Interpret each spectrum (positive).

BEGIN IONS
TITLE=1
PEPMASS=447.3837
55.055 10 C4H7+
57.071 8 C4H9+
67.055 3 C5H7+
69.071 6 C5H9+
71.086 7 C5H11+
79.055 2 C6H7+
81.071 5 C6H9+
83.050 32 C5H7O+
83.086 4 C6H11+
85.102 3 C6H13+
91.055 4 C7H7+
93.071 7 C7H9+
95.086 5 C7H11+
97.102 2 C7H13+
107.086 4 C8H11+
109.102 2
111.081 4 C7H11O+
121.065 22 C8H9O+
121.101 3 C9H13+
123.081 4 C8H11O+
127.076 8 C7H11O2+
135.080 7 C9H11O+
137.096 5 C9H13O+
139.075 54 C8H11O2+
149.024 2
149.097 3 C10H13O+
151.075 2 C9H11O2+
153.091 6 C9H13O2+
163.076 9 C10H11O2+
163.112 2
165.091 4 C10H13O2+
167.107 3 C10H15O2+
181.086 14 C10H13O3+
237.150 2 C14H21O3+
429.373 2 C29H49O2+ loss of H2O
447.384 100 C29H51O3+ (precursor)
END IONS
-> C29H51O3+; most likely C29H50O3 as [M+H]+. No structure assigned. Energy setting: 27.5.
Ranked candidates for C29H50O3 [M+H]+: CC1=C(C)C(=O)C2(CCC(C)CCCC(C)CCCC(C)CCCC(C)C)OC2(C)C1=O (11%); Tocopherylquinone, CC1=C(C)C(=O)C(CCC(C)(O)CCCC(C)CCCC(C)CCCC(C)C)=C(C)C1=O (8%); CC1=C(C)C2=C(CCC(C)(CCCC(C)CCCC(C)CCCC(C)C)O2)C(C)(O)C1=O (5%); other (76%)

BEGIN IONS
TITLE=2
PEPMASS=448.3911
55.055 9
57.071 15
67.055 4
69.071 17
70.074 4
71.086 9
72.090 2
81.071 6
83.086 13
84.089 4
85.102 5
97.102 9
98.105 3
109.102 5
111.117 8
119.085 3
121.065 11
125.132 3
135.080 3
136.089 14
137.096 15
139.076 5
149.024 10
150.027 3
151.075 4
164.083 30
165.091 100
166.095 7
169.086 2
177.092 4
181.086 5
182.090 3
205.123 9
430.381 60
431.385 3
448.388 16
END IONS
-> Losses from the precursor: H2O to 430.381. Low-mass fragments fit 165.091 C10H13O2+, 137.096 C9H13O+, 121.065 C8H9O+, 111.117 C8H15+, 109.102 C8H13+, 97.102 C7H13+, 85.102 C6H13+. Formula candidates: C25H55NO3P+, score 0.18. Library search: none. Energy setting: 27.5.

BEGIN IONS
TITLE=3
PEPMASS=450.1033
78.035 4
79.019 3
80.050 4 C5H6N+
96.045 3
106.029 5 C6H4NO+
124.040 100 C6H6NO2+
124.075 2
143.034 4 C6H7O4+
153.018 59 C7H5O4+
298.092 44 C13H16NO7+
450.103 14 C20H20NO11+ (precursor)
END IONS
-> Tentative composition C20H20NO11+. Energy setting: 27.5.
Ranked candidates for C20H19NO11 [M+H]+: Nc1c(O)cc(C(=O)OC2COC3C(OC(=O)c4cc(O)c(O)c(O)c4)COC23)cc1O (34%); other (66%)

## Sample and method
Study organism: Calliandra haematocephala
Mass spectrometer: Q Exactive
Dataset: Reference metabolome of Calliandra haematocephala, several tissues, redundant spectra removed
